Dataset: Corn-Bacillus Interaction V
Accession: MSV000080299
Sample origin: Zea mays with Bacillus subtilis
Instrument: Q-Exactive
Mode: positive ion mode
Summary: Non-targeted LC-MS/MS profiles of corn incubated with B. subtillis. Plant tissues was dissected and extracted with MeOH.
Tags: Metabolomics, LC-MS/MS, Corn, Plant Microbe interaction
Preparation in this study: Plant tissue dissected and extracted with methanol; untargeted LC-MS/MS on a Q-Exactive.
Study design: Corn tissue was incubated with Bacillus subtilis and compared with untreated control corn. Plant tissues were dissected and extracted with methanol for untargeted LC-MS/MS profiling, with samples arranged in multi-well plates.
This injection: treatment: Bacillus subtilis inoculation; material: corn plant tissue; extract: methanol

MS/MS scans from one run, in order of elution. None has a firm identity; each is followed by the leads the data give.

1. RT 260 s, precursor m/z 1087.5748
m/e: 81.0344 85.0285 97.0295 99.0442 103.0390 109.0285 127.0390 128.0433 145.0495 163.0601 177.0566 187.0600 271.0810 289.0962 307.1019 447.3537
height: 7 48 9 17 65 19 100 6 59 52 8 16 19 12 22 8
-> Low-mass fragments fit 103.0390 C4H7O3+, 85.0285 C4H5O2+, 81.0344 C5H5O+.

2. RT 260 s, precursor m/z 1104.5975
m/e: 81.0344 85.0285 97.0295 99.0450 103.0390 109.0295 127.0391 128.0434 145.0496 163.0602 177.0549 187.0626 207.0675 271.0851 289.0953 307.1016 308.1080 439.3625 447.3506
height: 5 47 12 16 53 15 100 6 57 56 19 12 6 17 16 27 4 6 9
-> Low-mass fragments fit 103.0390 C4H7O3+, 99.0450 C5H7O2+, 85.0285 C4H5O2+. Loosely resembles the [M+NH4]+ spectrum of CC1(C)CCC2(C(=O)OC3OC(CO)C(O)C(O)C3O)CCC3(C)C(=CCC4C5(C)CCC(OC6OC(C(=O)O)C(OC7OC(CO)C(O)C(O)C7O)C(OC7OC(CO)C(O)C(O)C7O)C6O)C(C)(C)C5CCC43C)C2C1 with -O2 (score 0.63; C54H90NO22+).

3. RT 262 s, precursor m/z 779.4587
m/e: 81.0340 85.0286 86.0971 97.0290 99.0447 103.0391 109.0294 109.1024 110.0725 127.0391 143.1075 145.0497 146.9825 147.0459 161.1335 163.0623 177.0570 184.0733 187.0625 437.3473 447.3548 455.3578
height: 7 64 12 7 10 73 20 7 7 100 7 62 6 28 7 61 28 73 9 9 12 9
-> Low-mass fragments fit 161.1335 C12H17+, 143.1075 C8H15O2+, 109.0294 C6H5O2+, 103.0391 C4H7O3+, 99.0447 C5H7O2+, 97.0290 C5H5O2+, 86.0971 C5H12N+, 85.0286 C4H5O2+, 81.0340 C5H5O+.

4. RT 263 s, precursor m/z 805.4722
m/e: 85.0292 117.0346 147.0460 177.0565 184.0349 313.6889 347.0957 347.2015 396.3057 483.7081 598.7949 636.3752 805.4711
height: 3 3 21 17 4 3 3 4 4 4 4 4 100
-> Composition C42H70NaO13+; not identified further. Another ion of the same compound would help confirm this.

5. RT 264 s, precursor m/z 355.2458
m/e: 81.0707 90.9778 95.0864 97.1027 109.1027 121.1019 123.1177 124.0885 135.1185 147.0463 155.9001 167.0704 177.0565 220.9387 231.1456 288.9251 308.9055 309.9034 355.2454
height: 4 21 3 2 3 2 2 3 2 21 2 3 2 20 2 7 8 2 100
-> Composition C18H36NaO5+; not identified further. Another ion of the same compound would help confirm this.

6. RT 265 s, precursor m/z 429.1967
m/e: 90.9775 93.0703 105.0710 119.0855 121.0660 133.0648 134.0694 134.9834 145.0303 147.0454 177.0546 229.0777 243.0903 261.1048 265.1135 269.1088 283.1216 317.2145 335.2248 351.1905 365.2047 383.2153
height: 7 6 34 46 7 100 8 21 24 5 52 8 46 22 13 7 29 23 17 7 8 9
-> Low-mass fragments fit 119.0855 C9H11+, 93.0703 C7H9+.

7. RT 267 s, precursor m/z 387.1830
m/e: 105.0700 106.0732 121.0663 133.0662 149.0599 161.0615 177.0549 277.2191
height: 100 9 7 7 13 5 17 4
annotation: [C8H9+] - [C5H10FO2+] [C6H10FO2+] [C9H9O2+] [C7H10FO3+] [C10H9O3+] -
-> Tentative composition C20H24FN4O3+.

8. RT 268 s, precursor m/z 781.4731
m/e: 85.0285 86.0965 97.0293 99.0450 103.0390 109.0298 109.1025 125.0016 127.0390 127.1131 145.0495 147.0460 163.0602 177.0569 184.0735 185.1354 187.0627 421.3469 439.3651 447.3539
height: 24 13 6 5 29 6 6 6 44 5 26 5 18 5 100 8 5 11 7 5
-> Low-mass fragments fit 103.0390 C4H7O3+, 97.0293 C5H5O2+, 86.0965 C5H12N+, 85.0285 C4H5O2+.

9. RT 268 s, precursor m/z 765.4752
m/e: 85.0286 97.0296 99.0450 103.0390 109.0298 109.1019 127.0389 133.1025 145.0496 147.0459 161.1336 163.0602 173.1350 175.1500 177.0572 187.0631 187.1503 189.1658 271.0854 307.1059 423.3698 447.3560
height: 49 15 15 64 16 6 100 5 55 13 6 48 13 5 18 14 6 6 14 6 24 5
annotation: [C4H5O2+] - [C5H7O2+] [C4H7O3+] - [C8H13+] [C6H7O3+] - [C6H9O4+] - [C12H17+] [C6H11O5+] - - - - - - - - - -
-> Ion C42H69O12+, likely [M+H]+ of C42H68O12; structure open.

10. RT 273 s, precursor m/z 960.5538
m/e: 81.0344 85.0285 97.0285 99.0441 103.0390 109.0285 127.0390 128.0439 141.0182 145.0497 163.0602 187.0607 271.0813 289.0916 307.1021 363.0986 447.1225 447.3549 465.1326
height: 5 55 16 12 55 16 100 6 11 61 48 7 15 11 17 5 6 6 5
annotation: [C5H5O+] [C4H5O2+] [C5H5O2+] [C5H7O2+] [C4H7O3+] [C6H5O2+] [C6H7O3+] - [C6H5O4+] [C6H9O4+] [C6H11O5+] [C8H11O5+] [C12H15O7+] [C12H17O8+] [C12H19O9+] - [C29H19O5+] - [C29H21O6+]
-> Tentative composition C48H82NO18+.

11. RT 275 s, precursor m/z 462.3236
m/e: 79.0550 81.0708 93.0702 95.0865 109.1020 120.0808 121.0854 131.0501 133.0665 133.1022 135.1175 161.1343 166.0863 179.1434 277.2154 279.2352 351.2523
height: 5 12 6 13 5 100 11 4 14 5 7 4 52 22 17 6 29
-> Low-mass fragments fit 135.1175 C10H15+, 120.0808 C8H10N+, 109.1020 C8H13+, 95.0865 C7H11+, 93.0702 C7H9+, 81.0708 C6H9+.

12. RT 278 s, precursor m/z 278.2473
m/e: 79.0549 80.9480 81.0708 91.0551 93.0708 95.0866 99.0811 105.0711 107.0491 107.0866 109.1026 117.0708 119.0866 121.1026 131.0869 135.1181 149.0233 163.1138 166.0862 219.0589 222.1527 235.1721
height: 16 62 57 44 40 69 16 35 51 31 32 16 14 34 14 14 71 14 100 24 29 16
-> Low-mass fragments fit 99.0811 C6H11O+, 93.0708 C7H9+, 91.0551 C7H7+, 81.0708 C6H9+, 79.0549 C6H7+.

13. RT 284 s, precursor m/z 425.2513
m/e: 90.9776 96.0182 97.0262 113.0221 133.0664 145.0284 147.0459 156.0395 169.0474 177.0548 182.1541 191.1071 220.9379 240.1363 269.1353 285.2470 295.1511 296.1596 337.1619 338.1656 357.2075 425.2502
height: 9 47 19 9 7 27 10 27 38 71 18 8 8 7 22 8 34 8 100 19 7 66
annotation: - - [C3H6NaO2+] - - [C9H5O2+] - - [C6H10NaO4+] [C10H9O3+] - [C12H15O2+] - - [C12H22NaO5+] - [C14H24NaO5+] - [C16H26NaO6+ (C5H12O lost)] - - [precursor]
-> Ion C21H38NaO7+, likely [M+Na]+ of C21H38O7; structure open. This scan alone may not settle the call.

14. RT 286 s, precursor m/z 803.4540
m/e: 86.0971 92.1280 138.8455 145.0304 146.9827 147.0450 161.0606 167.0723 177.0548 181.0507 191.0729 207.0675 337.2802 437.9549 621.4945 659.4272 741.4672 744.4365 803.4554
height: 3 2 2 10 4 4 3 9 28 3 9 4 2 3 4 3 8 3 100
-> Tentative composition C42H68NaO13+. This scan alone may not settle the call.

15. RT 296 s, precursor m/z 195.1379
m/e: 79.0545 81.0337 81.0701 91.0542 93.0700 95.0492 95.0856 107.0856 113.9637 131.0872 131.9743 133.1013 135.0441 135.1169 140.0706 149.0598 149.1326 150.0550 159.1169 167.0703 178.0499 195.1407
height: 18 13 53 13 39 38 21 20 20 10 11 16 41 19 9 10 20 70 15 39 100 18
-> Composition C12H19O2+; not identified further.

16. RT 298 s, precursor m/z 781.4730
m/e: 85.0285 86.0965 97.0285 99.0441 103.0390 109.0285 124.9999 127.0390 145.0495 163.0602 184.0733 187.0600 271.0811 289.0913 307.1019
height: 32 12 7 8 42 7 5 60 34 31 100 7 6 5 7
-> Low-mass fragments fit 103.0390 C4H7O3+, 86.0965 C5H12N+, 85.0285 C4H5O2+.

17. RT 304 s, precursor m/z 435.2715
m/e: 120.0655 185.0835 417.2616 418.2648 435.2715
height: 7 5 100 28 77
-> Neutral losses: H2O to 417.2616. Low-mass fragments fit 120.0655 C4H10NO3+.

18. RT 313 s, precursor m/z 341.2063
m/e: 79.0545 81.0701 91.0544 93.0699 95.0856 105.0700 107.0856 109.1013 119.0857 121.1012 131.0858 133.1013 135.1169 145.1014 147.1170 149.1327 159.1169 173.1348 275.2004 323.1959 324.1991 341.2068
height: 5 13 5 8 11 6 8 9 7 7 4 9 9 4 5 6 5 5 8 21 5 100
annotation: [C6H7+] [C6H9+] [C7H7+] [C7H9+] [C7H11+] [C8H9+] [C8H11+] [C8H13+] [C9H11+] [C9H13+] [C10H11+] [C10H13+] [C10H15+] [C11H13+] [C11H15+] [C11H17+] [C12H15+] - [C18H27O2+ (C2H3NaO lost)] - - [precursor]
-> Ion C20H30NaO3+, likely [M+Na]+ of C20H30O3; structure open.

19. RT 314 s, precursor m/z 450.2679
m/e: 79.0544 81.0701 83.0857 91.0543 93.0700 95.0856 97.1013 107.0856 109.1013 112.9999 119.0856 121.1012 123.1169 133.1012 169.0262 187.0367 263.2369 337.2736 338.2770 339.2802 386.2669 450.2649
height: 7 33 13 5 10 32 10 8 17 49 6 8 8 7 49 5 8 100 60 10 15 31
annotation: [C6H7+] [C6H9+] [C6H11+] [C7H7+] [C7H9+] [C7H11+] [C7H13+] [C8H11+] [C8H13+] - [C9H11+] [C9H13+] [C9H15+] [C10H13+] - - [C18H31O+] - - - [C22H37NNaO3+ (CH4OS lost)] [precursor]
-> Tentative composition C23H41NNaO4S+. Another ion of the same compound would help confirm this.

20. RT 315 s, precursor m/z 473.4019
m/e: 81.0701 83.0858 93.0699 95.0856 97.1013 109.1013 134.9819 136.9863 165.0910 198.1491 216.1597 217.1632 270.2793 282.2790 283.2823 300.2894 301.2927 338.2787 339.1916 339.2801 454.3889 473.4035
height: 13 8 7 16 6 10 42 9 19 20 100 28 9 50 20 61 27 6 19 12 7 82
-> Low-mass fragments fit 109.1013 C8H13+, 97.1013 C7H13+, 95.0856 C7H11+, 93.0699 C7H9+, 83.0858 C6H11+, 81.0701 C6H9+.

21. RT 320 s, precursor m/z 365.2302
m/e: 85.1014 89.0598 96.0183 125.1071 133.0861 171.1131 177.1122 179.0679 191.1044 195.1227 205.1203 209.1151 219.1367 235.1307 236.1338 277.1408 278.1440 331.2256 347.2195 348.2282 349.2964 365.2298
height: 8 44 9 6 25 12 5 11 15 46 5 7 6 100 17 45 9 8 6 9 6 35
annotation: [C6H13+] - - - - - - [C8H12NaO3+] [C10H16NaO2+] [C8H19O5+] [C11H18NaO2+] [C10H18NaO3+] [C12H20NaO2+] [C12H20NaO3+] - [C14H22NaO4+ (C5H12O lost)] - - [C19H32NaO4+ (H2O lost)] - - [precursor]
-> Tentative composition C19H34NaO5+. Another ion of the same compound would help confirm this.

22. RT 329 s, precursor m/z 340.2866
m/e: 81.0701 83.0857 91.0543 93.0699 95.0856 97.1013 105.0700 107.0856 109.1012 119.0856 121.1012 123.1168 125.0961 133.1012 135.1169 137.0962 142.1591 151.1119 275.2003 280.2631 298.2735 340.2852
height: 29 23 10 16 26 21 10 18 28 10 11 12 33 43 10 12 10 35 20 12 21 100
annotation: [C6H9+] [C6H11+] [C7H7+] [C7H9+] [C7H11+] [C7H13+] [C8H9+] [C8H11+] [C8H13+] [C9H11+] [C9H13+] [C9H15+] [C8H13O+] [C10H13+] [C10H15+] [C9H13O+] [C9H20N+] [C10H15O+] - [C18H34NO+ (C2H4O2 lost)] [C18H36NO2+ (C2H2O lost)] [precursor]
-> Ion C20H38NO3+, likely [M+H]+ of C20H37NO3; structure open.
